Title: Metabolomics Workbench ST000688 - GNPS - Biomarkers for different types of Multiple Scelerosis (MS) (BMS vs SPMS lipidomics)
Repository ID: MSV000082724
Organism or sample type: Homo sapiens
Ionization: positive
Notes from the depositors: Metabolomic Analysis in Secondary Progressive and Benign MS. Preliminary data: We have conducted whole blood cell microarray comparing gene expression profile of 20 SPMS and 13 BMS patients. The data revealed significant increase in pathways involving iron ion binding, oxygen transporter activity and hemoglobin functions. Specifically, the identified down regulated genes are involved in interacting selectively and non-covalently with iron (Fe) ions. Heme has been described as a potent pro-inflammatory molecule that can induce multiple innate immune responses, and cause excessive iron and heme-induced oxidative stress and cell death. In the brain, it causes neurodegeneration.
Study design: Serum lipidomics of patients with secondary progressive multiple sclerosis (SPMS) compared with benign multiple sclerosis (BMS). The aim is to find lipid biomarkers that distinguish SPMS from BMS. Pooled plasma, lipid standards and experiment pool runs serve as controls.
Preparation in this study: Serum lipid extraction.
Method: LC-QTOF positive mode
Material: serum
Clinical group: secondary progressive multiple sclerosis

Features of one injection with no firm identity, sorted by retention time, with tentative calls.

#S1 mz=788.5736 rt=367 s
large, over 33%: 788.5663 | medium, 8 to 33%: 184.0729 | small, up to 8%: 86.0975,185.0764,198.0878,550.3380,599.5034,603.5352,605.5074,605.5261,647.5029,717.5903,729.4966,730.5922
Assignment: Mass differences fit C3H9N to 729.4966. Small ions: 86.0975 C5H12N+.

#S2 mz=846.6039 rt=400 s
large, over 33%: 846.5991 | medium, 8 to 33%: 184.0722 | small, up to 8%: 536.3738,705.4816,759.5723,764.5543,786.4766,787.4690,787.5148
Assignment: Tentative composition C49H85NO8P+. Confidence 0.81.
Peak formulas, by exact mass: 846.5991 C49H85NO8P+ (precursor) | 764.5543 C44H79NO7P+ loss of C5H6O | 705.4816 C41H70O7P+ | 184.0722 C5H15NO4P+

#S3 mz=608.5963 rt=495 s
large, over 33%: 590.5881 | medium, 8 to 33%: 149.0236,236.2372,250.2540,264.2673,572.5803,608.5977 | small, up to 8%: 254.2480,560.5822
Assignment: Tentatively the lipid Cer 39:1;O2 (C39H77NO3, [M+H]+). Confidence 0.61.
Peak formulas, by exact mass: 608.5977 C39H78NO3+ (precursor) | 590.5881 C39H76NO2+ loss of H2O | 572.5803 C39H74NO+ loss of 2 H2O | 264.2673 C18H34N+ | 250.2540 C17H32N+ | 236.2372 C16H30N+

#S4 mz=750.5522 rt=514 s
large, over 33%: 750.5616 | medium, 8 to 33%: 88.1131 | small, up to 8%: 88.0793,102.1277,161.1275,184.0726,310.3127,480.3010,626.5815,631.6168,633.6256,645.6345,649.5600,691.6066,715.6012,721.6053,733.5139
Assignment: Small ions: 102.1277 C6H16N+, 88.1131 C5H14N+.

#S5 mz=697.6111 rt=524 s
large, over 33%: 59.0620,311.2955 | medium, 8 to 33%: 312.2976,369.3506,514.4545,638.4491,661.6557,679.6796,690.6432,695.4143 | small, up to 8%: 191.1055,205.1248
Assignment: Tentative composition C41H81N2O6+. Another ion of the same compound would help confirm this.

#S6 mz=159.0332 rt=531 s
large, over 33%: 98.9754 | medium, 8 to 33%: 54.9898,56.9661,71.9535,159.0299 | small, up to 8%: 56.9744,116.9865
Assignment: Reads as inorganic or metal-containing ion. Confidence 0.80.

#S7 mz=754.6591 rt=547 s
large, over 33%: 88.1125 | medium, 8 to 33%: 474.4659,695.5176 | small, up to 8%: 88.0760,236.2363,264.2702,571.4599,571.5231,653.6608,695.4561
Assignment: Small ions: 88.1125 C5H14N+, 88.0760 C4H10NO+.

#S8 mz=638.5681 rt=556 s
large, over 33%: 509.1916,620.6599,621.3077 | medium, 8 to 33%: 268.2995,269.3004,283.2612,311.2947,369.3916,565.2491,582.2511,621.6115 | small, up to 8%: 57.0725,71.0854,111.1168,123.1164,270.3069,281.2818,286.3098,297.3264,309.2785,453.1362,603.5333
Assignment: Small ions: 123.1164 C9H15+, 111.1168 C8H15+, 71.0854 C5H11+.

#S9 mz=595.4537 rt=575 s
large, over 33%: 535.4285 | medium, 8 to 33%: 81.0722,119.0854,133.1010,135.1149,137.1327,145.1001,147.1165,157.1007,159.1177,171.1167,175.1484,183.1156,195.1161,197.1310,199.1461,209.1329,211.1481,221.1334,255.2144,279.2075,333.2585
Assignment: Tentative composition C42H59O2+. Confidence 0.55.
Peak formulas, by exact mass: 535.4285 C40H55+ loss of C2H4O2 | 333.2585 C25H33+ | 221.1334 C17H17+ | 211.1481 C16H19+ | 209.1329 C16H17+ | 197.1310 C15H17+ | 195.1161 C15H15+ | 183.1156 C14H15+ | 175.1484 C13H19+ | 171.1167 C13H15+ | 159.1177 C12H15+ | 157.1007 C12H13+ | 147.1165 C11H15+ | 145.1001 C11H13+ | 137.1327 C10H17+ | 133.1010 C10H13+ | 119.0854 C9H11+
Ranked candidates for C42H58O2 [M+H]+: CC(C=CC=C(C)C=CC=CC1=C(C)CC(O)CC1(C)C)=CC=CC=C(C)C=CC=C(C)C=CC1=C(C)CC(O)CC1(C)C: 15% | CCC(O)(CC)C(=O)C=CC(C)=CC=CC(C)=CC=CC(C)=CC=CC=C(C)C=CC=C(C)C=CC1=C(C)CCCC1(C)C: 5% | CC(=O)OC1CC(C)=C(C=CC(C)=CC=CC(C)=CC=CC=C(C)C=CC=C(C)C=CC2=C(C)CCCC2(C)C)C(C)(C)C1: 3% | something else: 77%

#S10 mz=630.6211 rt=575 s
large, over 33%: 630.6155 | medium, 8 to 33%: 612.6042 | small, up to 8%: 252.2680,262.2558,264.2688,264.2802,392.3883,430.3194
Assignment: C42H80NO2+; most likely C42H81NO3 as [M+H-H2O]+. No structure assigned. Confidence 0.79.
Peak formulas, by exact mass: 630.6155 C42H80NO2+ (precursor) | 612.6042 C42H78NO+ loss of H2O | 392.3883 C26H50NO+ | 264.2688 C18H34N+ | 252.2680 C17H34N+

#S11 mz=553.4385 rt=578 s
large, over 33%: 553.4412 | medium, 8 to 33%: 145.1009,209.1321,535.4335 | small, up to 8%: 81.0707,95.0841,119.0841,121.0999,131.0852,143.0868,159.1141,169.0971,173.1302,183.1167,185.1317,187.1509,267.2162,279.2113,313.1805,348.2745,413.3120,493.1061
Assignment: Small ions: 145.1009 C11H13+, 131.0852 C10H11+, 81.0707 C6H9+.

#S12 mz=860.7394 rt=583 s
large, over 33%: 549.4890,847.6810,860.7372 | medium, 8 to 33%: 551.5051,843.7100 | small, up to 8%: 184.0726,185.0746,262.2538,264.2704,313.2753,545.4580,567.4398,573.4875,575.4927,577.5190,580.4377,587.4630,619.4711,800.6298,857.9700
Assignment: C53H98NO7+; most likely C53H94O7 as [M+NH4]+. No structure assigned. This scan alone may not settle the call. Confidence 0.88.
Peak formulas, by exact mass: 860.7372 C53H98NO7+ (precursor) | 843.7100 C53H95O7+ loss of NH3 | 587.4630 C37H63O5+ | 577.5190 C37H69O4+ | 573.4875 C37H65O4+ | 551.5051 C35H67O4+ | 549.4890 C35H65O4+ | 545.4580 C35H61O4+ | 313.2753 C19H37O3+ | 264.2704 C18H34N+ | 184.0726 C9H12O4+•

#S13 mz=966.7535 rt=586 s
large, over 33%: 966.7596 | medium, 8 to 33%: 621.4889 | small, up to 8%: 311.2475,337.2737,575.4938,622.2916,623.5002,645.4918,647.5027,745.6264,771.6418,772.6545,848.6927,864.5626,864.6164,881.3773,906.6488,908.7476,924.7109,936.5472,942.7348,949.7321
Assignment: Tentative composition C63H100NO6+. Likely class: Glycerolipids. Confidence 0.84.
Peak formulas, by exact mass: 966.7596 C63H100NO6+ (precursor) | 949.7321 C63H97O6+ loss of NH3 | 924.7109 C60H94NO6+ loss of C3H6 | 908.7476 C61H98NO4+ loss of C2H2O2 | 848.6927 C58H90NO3+ | 772.6545 C52H86NO3+ | 771.6418 C56H83O+ | 745.6264 C54H81O+ | 647.5027 C43H67O4+ | 623.5002 C41H67O4+ | 621.4889 C41H65O4+ | 575.4938 C36H65NO4+• | 337.2737 C21H37O3+

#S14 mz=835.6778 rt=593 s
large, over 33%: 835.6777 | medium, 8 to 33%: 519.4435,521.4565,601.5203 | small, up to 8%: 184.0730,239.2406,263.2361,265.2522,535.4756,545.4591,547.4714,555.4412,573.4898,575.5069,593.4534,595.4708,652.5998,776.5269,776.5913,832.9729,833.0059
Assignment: Tentative composition C52H92NaO6+.
Peak formulas, by exact mass: 835.6777 C52H92NaO6+ (precursor) | 575.5069 C37H67O4+ | 545.4591 C35H61O4+ | 535.4756 C34H63O4+ | 519.4435 C33H59O4+ | 184.0730 C9H12O4+•

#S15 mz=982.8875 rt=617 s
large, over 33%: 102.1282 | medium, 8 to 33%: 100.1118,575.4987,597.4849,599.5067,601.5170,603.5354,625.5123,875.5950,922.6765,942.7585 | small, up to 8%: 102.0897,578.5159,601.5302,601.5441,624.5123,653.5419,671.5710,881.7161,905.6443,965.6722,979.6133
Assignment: Small ions: 102.1282 C6H16N+, 100.1118 C6H14N+.

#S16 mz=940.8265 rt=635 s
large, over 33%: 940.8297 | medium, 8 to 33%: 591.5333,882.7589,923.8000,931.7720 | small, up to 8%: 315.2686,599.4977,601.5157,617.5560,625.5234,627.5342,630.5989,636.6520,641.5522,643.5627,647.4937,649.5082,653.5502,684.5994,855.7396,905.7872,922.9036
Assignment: Tentative composition C60H108NO6+. The selected precursor is its M+2 isotope peak. Confidence 0.78.

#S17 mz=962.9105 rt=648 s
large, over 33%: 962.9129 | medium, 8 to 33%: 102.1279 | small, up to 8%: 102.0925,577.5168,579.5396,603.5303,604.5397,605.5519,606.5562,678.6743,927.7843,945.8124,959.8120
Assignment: Tentative composition C61H120NO6+. Confidence 0.85.
Peak formulas, by exact mass: 962.9129 C61H120NO6+ (precursor) | 678.6743 C44H88NO3+ | 605.5519 C39H73O4+ | 577.5168 C37H69O4+

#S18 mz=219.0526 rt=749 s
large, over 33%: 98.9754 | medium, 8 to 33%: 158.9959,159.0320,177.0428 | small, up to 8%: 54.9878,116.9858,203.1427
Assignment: Reads as metal adduct ion. Confidence 0.60.
